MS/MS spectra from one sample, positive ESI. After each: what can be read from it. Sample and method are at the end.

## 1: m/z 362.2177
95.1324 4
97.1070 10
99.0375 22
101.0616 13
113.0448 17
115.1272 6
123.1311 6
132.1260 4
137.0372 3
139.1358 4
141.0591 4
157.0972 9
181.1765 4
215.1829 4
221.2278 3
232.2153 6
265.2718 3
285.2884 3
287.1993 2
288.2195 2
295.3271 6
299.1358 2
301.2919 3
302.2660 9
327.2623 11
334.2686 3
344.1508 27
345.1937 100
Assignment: The ion is C17H32NO7+. This scan alone may not settle the call. Eluted at 334 s.

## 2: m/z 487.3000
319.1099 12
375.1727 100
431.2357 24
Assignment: Tentatively CC(C)(C)c1cc2c(c(C(C)(C)C)c1)OP(=O)(O)Oc1c(cc(C(C)(C)C)cc1C(C)(C)C)C2 (C29H43O4P, [M+H]+). Likely class: Organic phosphoric acids and derivatives. Eluted at 330 s.
Assigned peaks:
  m/z 431.2357 C25H36O4P+ (loss of C4H8)
  m/z 375.1727 C21H28O4P+ (loss of C8H16)
  m/z 319.1099 C17H20O4P+ (loss of C12H24)
Ranked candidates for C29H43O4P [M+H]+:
  CC(C)(C)c1cc2c(c(C(C)(C)C)c1)OP(=O)(O)Oc1c(cc(C(C)(C)C)cc1C(C)(C)C)C2 (52%)
  CC(C)(C)c1ccc2c(C(C)(C)C)c1Cc1c(C(C)(C)C)ccc(c1C(C)(C)C)OP(=O)(O)O2 (4%)
  COP1(=O)Oc2c(cc(C(C)(C)C)cc2C(C)(C)C)-c2cc(C(C)(C)C)cc(C(C)(C)C)c2O1 (4%)
  CC(C)(C)c1cc2c(c(C(C)(C)C)c1)Cc1c(cc(C(C)(C)C)cc1C(C)(C)C)OP(=O)(O)O2 (4%)
  other (36%)

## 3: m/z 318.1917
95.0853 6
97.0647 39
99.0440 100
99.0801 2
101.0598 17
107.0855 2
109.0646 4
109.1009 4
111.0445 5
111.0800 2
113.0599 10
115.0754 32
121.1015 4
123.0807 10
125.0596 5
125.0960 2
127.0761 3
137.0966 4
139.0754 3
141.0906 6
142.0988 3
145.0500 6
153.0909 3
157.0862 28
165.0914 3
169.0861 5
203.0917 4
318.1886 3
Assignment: C15H28NO6+; most likely C15H24O6 as [M+NH4]+. No structure assigned. Eluted at 325 s.
Assigned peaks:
  m/z 318.1886 C15H28NO6+ precursor
  m/z 169.0861 C9H13O3+ (loss of C6H15NO3)
  m/z 157.0862 C8H13O3+ (loss of C7H15NO3)
  m/z 145.0500 C6H9O4+ (loss of C9H19NO2)
  m/z 141.0906 C8H13O2+ (loss of C7H15NO4)
  m/z 137.0966 C9H13O+ (loss of C6H15NO5)
  m/z 125.0596 C7H9O2+ (loss of C8H19NO4)
  m/z 123.0807 C8H11O+ (loss of C7H17NO5)
  m/z 115.0754 C6H11O2+
  m/z 113.0599 C6H9O2+
  m/z 111.0445 C6H7O2+
  m/z 101.0598 C5H9O2+
  m/z 99.0440 C5H7O2+
  m/z 97.0647 C6H9O+
  m/z 95.0853 C7H11+
Ranked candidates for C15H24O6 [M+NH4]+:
  CC=COC1C(C2COC(C)(C)O2)OC2OC(C)(C)OC21 (11%)
  other (89%)

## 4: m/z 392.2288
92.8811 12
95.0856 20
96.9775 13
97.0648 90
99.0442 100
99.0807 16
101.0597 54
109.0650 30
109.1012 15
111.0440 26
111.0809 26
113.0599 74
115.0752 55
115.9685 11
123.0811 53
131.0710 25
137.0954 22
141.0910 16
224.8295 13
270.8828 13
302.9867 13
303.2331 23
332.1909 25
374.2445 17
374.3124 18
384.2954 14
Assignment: Tentative composition C18H34NO8+. Eluted at 306 s.
Assigned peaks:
  m/z 141.0910 C8H13O2+
  m/z 137.0954 C9H13O+
  m/z 131.0710 C6H11O3+
  m/z 123.0811 C8H11O+
  m/z 115.0752 C6H11O2+
  m/z 113.0599 C6H9O2+
  m/z 111.0809 C7H11O+
  m/z 111.0440 C6H7O2+
  m/z 109.1012 C8H13+
  m/z 109.0650 C7H9O+
  m/z 101.0597 C5H9O2+
  m/z 99.0807 C6H11O+
  m/z 99.0442 C5H7O2+
  m/z 97.0648 C6H9O+
  m/z 95.0856 C7H11+

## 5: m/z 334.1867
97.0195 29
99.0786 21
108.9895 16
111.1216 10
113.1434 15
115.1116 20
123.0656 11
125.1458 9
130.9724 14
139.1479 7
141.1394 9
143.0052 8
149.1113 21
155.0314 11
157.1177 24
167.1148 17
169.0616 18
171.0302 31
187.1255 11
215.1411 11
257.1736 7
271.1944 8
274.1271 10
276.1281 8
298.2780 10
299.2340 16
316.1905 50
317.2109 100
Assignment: Tentative composition C15H28NO7+. This scan alone may not settle the call. Much of the strong signal is not assigned to this ion. Eluted at 337 s.

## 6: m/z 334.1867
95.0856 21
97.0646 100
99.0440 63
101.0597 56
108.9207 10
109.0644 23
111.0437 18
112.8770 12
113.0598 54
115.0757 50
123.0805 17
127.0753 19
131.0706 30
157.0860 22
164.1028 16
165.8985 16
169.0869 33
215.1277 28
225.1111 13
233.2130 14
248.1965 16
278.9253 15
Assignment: C15H28NO7+; most likely C15H24O7 as [M+NH4]+. No structure assigned. This scan alone may not settle the call. Eluted at 309 s.
Assigned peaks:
  m/z 215.1277 C11H19O4+ (loss of C4H9NO3)
  m/z 169.0869 C9H13O3+ (loss of C6H15NO4)
  m/z 157.0860 C8H13O3+ (loss of C7H15NO4)
  m/z 131.0706 C6H11O3+
  m/z 127.0753 C7H11O2+
  m/z 123.0805 C8H11O+
  m/z 115.0757 C6H11O2+
  m/z 113.0598 C6H9O2+
  m/z 111.0437 C6H7O2+
  m/z 109.0644 C7H9O+
  m/z 101.0597 C5H9O2+
  m/z 99.0440 C5H7O2+
  m/z 97.0646 C6H9O+
  m/z 95.0856 C7H11+

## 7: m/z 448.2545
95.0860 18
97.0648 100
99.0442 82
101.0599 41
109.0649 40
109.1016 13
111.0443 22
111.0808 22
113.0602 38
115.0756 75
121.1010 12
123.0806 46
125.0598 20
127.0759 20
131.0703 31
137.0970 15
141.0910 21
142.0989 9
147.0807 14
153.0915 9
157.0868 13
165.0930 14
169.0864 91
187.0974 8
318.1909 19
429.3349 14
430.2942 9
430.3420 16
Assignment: Tentative composition C21H38NO9+. Eluted at 313 s.
Assigned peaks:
  m/z 318.1909 C15H28NO6+ (loss of C6H10O3)
  m/z 187.0974 C9H15O4+
  m/z 169.0864 C9H13O3+
  m/z 157.0868 C8H13O3+
  m/z 153.0915 C9H13O2+
  m/z 147.0807 C10H11O+
  m/z 141.0910 C8H13O2+
  m/z 137.0970 C9H13O+
  m/z 131.0703 C6H11O3+
  m/z 127.0759 C7H11O2+
  m/z 125.0598 C7H9O2+
  m/z 123.0806 C8H11O+
  m/z 121.1010 C9H13+
  m/z 115.0756 C6H11O2+
  m/z 113.0602 C6H9O2+
  m/z 111.0808 C7H11O+
  m/z 111.0443 C6H7O2+
  m/z 109.1016 C8H13+
  m/z 109.0649 C7H9O+
  m/z 101.0599 C5H9O2+
  m/z 99.0442 C5H7O2+
  m/z 97.0648 C6H9O+
  m/z 95.0860 C7H11+

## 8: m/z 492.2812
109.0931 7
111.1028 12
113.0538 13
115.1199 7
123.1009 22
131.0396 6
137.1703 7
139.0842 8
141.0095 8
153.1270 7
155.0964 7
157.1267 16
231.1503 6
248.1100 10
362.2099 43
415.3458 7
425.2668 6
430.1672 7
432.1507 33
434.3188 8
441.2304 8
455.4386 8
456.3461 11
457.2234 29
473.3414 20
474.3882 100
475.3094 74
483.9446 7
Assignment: The ion is C23H42NO10+. This scan alone may not settle the call. Eluted at 315 s.

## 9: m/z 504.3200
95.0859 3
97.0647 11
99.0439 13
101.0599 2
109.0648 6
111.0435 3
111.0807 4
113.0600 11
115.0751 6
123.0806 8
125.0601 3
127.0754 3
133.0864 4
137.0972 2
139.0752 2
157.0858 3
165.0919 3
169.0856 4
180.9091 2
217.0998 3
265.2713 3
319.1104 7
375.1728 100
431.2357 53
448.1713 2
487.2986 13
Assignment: By mass alone: 123.0806 C8H11O+, 113.0600 C6H9O2+. No confident formula. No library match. Eluted at 320 s.

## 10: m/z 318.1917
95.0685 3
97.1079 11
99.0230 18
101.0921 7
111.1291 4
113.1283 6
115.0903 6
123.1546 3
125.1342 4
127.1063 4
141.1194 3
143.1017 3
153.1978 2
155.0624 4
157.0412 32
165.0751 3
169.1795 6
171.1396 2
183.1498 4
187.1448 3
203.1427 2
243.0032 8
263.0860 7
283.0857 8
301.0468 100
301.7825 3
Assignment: The ion is C15H28NO6+. This scan alone may not settle the call. Much of the strong signal is not assigned to this ion. Eluted at 326 s.

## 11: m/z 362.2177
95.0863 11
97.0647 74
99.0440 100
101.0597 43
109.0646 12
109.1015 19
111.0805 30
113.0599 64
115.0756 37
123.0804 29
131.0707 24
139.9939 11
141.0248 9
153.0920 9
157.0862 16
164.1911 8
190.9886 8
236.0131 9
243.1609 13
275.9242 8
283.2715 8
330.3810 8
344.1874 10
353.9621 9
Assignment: C17H32NO7+; most likely C17H28O7 as [M+NH4]+. No structure assigned. Eluted at 334 s.
Assigned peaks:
  m/z 243.1609 C16H21NO+•
  m/z 157.0862 C8H13O3+
  m/z 153.0920 C9H13O2+
  m/z 131.0707 C6H11O3+
  m/z 123.0804 C8H11O+
  m/z 115.0756 C6H11O2+
  m/z 113.0599 C6H9O2+
  m/z 111.0805 C7H11O+
  m/z 109.1015 C8H13+
  m/z 109.0646 C7H9O+
  m/z 101.0597 C5H9O2+
  m/z 99.0440 C5H7O2+
  m/z 97.0647 C6H9O+
  m/z 95.0863 C7H11+

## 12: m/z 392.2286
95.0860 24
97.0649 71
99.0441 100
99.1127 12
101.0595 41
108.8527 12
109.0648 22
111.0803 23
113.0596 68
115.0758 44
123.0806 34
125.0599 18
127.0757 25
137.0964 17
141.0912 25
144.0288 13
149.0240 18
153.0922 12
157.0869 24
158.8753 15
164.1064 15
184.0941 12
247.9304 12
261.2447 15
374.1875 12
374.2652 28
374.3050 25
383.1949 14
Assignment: Tentative composition C18H34NO8+. Eluted at 317 s.
Assigned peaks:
  m/z 164.1064 C10H14NO+
  m/z 157.0869 C8H13O3+
  m/z 153.0922 C9H13O2+
  m/z 149.0240 C8H5O3+
  m/z 141.0912 C8H13O2+
  m/z 137.0964 C9H13O+
  m/z 127.0757 C7H11O2+
  m/z 125.0599 C7H9O2+
  m/z 123.0806 C8H11O+
  m/z 115.0758 C6H11O2+
  m/z 113.0596 C6H9O2+
  m/z 111.0803 C7H11O+
  m/z 109.0648 C7H9O+
  m/z 101.0595 C5H9O2+
  m/z 99.0441 C5H7O2+
  m/z 97.0649 C6H9O+
  m/z 95.0860 C7H11+

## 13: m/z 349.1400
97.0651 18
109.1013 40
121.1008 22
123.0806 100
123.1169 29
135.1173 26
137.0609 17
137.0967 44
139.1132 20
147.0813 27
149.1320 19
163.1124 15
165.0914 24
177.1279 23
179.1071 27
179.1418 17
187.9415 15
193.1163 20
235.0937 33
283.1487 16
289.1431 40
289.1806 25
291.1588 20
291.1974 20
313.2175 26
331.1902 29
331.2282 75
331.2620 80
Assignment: By mass alone: 163.1124 C11H15O+, 149.1320 C11H17+, 137.0967 C9H13O+, 135.1173 C10H15+, 123.1169 C9H15+, 123.0806 C8H11O+, 121.1008 C9H13+, 109.1013 C8H13+, 97.0651 C6H9O+. No confident formula. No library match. Eluted at 314 s.

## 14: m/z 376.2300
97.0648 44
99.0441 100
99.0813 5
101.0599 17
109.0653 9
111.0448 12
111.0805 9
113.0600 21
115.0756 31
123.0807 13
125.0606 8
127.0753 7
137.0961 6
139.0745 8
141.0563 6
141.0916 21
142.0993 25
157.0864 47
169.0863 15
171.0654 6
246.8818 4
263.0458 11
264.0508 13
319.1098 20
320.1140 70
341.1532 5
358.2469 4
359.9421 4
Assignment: By mass alone: 157.0864 C8H13O3+, 141.0916 C8H13O2+, 125.0606 C7H9O2+, 123.0807 C8H11O+, 115.0756 C6H11O2+, 113.0600 C6H9O2+, 111.0448 C6H7O2+, 109.0653 C7H9O+, 101.0599 C5H9O2+, 99.0813 C6H11O+. No confident formula. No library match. Eluted at 307 s.

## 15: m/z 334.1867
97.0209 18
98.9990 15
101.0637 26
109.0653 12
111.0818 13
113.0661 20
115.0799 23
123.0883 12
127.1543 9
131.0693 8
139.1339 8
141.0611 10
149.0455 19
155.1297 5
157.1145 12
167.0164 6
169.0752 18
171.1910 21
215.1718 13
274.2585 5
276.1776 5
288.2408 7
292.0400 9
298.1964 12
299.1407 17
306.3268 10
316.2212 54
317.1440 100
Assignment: The ion is C15H28NO7+. This scan alone may not settle the call. Eluted at 309 s.

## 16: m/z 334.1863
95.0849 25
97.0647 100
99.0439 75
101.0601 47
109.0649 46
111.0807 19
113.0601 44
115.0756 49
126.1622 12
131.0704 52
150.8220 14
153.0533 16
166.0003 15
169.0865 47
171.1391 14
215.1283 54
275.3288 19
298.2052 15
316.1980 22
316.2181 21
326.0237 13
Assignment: C15H28NO7+; most likely C15H24O7 as [M+NH4]+. No structure assigned. This scan alone may not settle the call. Eluted at 323 s.
Assigned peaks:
  m/z 215.1283 C11H19O4+ (loss of C4H9NO3)
  m/z 171.1391 C10H19O2+ (loss of C5H9NO5)
  m/z 169.0865 C9H13O3+ (loss of C6H15NO4)
  m/z 131.0704 C6H11O3+
  m/z 115.0756 C6H11O2+
  m/z 113.0601 C6H9O2+
  m/z 111.0807 C7H11O+
  m/z 109.0649 C7H9O+
  m/z 101.0601 C5H9O2+
  m/z 99.0439 C5H7O2+
  m/z 97.0647 C6H9O+
  m/z 95.0849 C7H11+

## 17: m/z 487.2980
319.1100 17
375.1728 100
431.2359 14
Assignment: Tentatively CC(C)(C)c1cc2c(c(C(C)(C)C)c1)OP(=O)(O)Oc1c(cc(C(C)(C)C)cc1C(C)(C)C)C2 (C29H43O4P, [M+H]+). Likely class: Organic phosphoric acids and derivatives. Eluted at 341 s.
Assigned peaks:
  m/z 431.2359 C25H36O4P+ (loss of C4H8)
  m/z 375.1728 C21H28O4P+ (loss of C8H16)
  m/z 319.1100 C17H20O4P+ (loss of C12H24)
Ranked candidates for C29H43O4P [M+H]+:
  CC(C)(C)c1cc2c(c(C(C)(C)C)c1)OP(=O)(O)Oc1c(cc(C(C)(C)C)cc1C(C)(C)C)C2 (54%)
  CC(C)(C)c1ccc2c(C(C)(C)C)c1Cc1c(C(C)(C)C)ccc(c1C(C)(C)C)OP(=O)(O)O2 (4%)
  COP1(=O)Oc2c(cc(C(C)(C)C)cc2C(C)(C)C)-c2cc(C(C)(C)C)cc(C(C)(C)C)c2O1 (4%)
  CC(C)(C)c1cc2c(c(C(C)(C)C)c1)Cc1c(cc(C(C)(C)C)cc1C(C)(C)C)OP(=O)(O)O2 (4%)
  other (34%)

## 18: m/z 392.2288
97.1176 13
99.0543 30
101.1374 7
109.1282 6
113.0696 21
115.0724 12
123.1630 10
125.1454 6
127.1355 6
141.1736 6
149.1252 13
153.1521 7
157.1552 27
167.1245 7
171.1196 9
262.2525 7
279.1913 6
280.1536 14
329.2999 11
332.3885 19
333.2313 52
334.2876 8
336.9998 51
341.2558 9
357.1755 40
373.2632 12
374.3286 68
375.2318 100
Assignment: Tentative composition C18H34NO8+. This scan alone may not settle the call. Eluted at 307 s.

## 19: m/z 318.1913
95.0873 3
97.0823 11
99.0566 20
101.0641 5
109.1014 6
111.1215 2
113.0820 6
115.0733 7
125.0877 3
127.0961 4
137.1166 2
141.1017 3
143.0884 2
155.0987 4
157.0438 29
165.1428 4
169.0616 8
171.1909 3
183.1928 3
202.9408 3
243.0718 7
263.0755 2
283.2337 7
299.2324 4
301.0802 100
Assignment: The ion is C15H28NO6+. This scan alone may not settle the call. Much of the strong signal is not assigned to this ion. Eluted at 311 s.

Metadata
Instrument: LTQ Velos ETD
Preparation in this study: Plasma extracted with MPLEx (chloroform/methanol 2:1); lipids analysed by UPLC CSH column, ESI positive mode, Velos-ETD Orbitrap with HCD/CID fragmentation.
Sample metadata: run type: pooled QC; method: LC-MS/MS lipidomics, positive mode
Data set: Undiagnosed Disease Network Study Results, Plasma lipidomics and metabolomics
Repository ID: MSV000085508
